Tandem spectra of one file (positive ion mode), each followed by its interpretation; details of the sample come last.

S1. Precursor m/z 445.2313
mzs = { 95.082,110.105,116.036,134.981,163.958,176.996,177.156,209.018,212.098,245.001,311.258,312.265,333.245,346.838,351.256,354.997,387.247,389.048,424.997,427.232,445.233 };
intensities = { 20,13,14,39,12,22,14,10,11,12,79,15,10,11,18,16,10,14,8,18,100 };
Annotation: Composition C20H39NaO7P+; not identified further. Another ion of the same compound would help confirm this. tR 6.1 min.

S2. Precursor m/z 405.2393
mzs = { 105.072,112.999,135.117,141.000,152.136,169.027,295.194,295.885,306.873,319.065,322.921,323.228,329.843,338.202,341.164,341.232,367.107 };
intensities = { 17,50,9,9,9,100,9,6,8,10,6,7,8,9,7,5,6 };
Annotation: Composition C20H38O6P+; not identified further. Another ion of the same compound would help confirm this. tR 6.1 min.

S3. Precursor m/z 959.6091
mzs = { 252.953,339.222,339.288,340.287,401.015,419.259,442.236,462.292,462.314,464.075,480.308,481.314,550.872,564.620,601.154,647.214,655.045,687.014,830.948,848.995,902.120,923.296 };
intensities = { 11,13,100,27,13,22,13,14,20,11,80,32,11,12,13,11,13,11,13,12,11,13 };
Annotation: Composition C46H93N2O14P2+; not identified further. This scan alone may not settle the call. tR 6.1 min.
Assigned peaks: 339.288: C21H39O3+

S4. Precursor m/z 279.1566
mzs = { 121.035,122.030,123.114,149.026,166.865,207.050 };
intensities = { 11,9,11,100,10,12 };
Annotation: Composition C16H23O4+; not identified further. This scan alone may not settle the call. Some main peaks are unassigned, so the spectrum may be mixed. tR 6.5 min.

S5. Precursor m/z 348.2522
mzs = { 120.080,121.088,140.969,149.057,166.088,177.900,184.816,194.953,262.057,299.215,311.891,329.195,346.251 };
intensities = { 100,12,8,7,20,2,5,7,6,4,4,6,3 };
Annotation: Composition C21H34NO3+; not identified further. This scan alone may not settle the call. tR 6.5 min.
Assigned peaks: 120.080: C8H10N+

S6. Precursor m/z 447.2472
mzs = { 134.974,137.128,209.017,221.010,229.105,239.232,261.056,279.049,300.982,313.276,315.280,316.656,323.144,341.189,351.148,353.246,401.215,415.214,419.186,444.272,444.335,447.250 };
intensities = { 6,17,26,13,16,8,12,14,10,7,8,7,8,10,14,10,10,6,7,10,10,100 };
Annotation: Best ion formula, uncertain: C20H41NaO7P+. This scan alone may not settle the call. tR 6.5 min.

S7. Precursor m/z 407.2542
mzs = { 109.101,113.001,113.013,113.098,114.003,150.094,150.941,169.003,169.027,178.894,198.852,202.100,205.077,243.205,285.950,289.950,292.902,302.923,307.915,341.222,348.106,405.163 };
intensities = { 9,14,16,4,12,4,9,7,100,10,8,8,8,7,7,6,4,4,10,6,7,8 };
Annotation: C20H40O6P+; most likely C20H39O6P as [M+H]+. No structure assigned. This scan alone may not settle the call. tR 6.6 min.
Ranked candidates: CCCCCCCCCCCCCCCC(=O)OCC1COP(=O)(OC)O1 as [M+H]+ (in silico) 11%; CCCCCCCCCCCCCCCC(=O)OCC(O)COP(=O)(O)OC as [M+H-H2O]+ 6%; not listed 83%
Assigned peaks: 341.222: C19H34O3P+ (loss of CH6O3); 169.027: C4H10O5P+; 113.001: CH6O4P+; 109.101: C8H13+

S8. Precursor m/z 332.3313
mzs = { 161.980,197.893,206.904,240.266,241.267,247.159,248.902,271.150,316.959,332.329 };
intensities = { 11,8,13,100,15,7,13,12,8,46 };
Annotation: Composition C23H42N+; not identified further. This scan alone may not settle the call. tR 6.6 min.

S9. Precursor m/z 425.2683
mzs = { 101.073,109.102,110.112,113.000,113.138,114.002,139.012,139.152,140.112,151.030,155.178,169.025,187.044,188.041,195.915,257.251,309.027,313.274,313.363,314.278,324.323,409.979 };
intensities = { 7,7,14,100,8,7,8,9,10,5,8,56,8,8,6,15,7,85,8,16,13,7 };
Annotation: Best ion formula, uncertain: C20H42O7P+. Likely class: Glycerophospholipids. tR 6.6 min.
Ranked candidates for C20H41O7P [M+H]+: CCCCCCCCCCCCCCCC(=O)OCC(O)COP(=O)(O)OC 38%; not listed 62%
Assigned peaks: 313.274: C19H37O3+; 169.025: C4H10O5P+; 113.000: CH6O4P+; 109.102: C8H13+

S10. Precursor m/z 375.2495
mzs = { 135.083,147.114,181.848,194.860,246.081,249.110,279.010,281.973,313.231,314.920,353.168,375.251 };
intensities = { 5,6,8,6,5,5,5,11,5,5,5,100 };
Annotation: Best ion formula, uncertain: C21H36NaO4+. Another ion of the same compound would help confirm this. tR 6.6 min.

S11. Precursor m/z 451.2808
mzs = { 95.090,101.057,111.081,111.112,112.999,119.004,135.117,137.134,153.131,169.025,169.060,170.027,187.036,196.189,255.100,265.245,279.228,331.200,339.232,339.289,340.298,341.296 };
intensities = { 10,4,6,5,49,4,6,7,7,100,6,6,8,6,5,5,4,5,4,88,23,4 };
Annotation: Composition C22H44O7P+; not identified further. Likely class: Glycerophospholipids. tR 6.7 min.
Assigned peaks: 339.289: C21H39O3+; 255.100: C9H20O6P+; 187.036: C4H12O6P+; 137.134: C10H17+; 135.117: C10H15+; 112.999: CH6O4P+; 111.081: C7H11O+

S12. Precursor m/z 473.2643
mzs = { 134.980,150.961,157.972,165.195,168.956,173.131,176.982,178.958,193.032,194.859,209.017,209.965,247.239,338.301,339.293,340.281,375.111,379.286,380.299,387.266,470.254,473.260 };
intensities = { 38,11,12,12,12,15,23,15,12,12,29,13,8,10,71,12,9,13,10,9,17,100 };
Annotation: C22H43NaO7P+; most likely C22H43O7P as [M+Na]+. No structure assigned. tR 6.7 min.

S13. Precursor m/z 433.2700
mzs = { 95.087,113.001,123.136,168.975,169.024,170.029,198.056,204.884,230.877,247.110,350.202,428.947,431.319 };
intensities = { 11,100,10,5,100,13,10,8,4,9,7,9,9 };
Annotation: Composition C22H42O6P+; not identified further. Another ion of the same compound would help confirm this. tR 6.7 min.

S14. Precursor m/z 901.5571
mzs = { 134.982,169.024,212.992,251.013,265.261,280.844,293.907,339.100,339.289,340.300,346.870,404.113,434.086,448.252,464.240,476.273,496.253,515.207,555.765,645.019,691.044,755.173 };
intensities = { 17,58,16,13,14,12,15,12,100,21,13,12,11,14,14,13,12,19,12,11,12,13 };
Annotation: Best ion formula, uncertain: C44H87O14P2+. Another ion of the same compound would help confirm this. tR 6.8 min.

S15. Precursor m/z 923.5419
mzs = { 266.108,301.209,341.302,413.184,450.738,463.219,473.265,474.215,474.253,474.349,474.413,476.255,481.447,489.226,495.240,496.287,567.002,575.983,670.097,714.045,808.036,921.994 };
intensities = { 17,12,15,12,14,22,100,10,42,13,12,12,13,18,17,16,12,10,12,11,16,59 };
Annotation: Best ion formula, uncertain: C44H86NaO14P2+. Another ion of the same compound would help confirm this. tR 6.8 min.

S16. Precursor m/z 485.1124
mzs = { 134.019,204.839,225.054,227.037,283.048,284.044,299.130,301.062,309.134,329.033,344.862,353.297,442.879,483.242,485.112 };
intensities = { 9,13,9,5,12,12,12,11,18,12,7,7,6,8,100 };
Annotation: Best ion formula, uncertain: C23H21F3N2NaO3S+. Another ion of the same compound would help confirm this. tR 7.2 min.
Assigned peaks: 485.112: C23H21F3N2NaO3S+ (precursor); 134.019: C3H4F3NNa+

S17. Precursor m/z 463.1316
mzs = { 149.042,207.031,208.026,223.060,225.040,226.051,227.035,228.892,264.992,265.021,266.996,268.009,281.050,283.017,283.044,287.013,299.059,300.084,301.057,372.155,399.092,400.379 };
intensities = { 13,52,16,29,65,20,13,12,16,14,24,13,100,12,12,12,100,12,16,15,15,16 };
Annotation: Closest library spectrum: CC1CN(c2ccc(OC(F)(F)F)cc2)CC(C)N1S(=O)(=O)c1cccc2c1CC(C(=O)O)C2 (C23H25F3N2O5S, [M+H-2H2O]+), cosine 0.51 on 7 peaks; too weak to name it. tR 7.2 min.

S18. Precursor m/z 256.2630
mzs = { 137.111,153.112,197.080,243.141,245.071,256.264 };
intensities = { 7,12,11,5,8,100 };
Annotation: Best ion formula, uncertain: C16H34NO+. tR 7.2 min.

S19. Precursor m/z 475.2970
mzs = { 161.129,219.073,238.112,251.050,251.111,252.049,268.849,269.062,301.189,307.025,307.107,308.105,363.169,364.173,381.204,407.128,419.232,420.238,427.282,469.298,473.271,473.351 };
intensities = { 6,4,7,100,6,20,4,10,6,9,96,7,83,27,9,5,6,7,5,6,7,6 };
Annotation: Best ion formula, uncertain: C28H44O4P+. This scan alone may not settle the call. tR 7.2 min.

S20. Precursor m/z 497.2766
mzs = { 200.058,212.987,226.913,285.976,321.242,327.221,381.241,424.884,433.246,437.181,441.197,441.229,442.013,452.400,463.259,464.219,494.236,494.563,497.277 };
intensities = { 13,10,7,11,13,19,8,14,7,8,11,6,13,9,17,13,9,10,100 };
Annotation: Composition C28H43NaO4P+; not identified further. Another ion of the same compound would help confirm this. tR 7.2 min.

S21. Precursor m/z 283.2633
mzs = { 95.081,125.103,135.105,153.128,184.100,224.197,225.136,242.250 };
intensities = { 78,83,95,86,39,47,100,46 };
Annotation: Best ion formula, uncertain: C18H35O2+. Some main peaks are unassigned, so the spectrum may be mixed. tR 7.8 min.

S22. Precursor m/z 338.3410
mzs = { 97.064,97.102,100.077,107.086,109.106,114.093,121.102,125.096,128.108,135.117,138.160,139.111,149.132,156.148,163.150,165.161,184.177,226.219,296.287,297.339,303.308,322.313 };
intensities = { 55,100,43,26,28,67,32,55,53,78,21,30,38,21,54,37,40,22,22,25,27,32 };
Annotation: Likely the lipid FA 22:1 amide (C22H43NO, [M+H]+). tR 8.4 min.
Assigned peaks: 322.313: C21H40NO+ (loss of CH4); 149.132: C11H17+; 139.111: C9H15O+; 135.117: C10H15+; 128.108: C7H14NO+; 125.096: C8H13O+; 121.102: C9H13+; 114.093: C6H12NO+; 107.086: C8H11+; 100.077: C5H10NO+; 97.102: C7H13+; 97.064: C6H9O+

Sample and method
Source: Vibrio mediterranei and Vibrio coralliilyticus
MS platform: maXis
Run details: treatment: coculture; setting: 20 °C; material: bacterial culture; method: C18 reversed phase, ESI positive, maXis Q-TOF
Dataset: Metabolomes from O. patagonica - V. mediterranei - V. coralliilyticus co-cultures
